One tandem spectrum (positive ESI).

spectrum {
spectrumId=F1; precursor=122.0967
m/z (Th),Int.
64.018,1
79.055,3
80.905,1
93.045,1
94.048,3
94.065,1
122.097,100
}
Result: C8H12N+; most likely C8H11N as [M+H]+. No structure assigned. The spectrum may be mixed. Retention 1.7 min. CE 30.

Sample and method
Sample origin: Arabidopsis thaliana
Instrument: Thermo Q Exactive HF hybrid Orbitrap
Sample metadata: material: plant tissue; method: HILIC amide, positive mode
Data set: Arabidopsis Nit1 knockout metabolomics
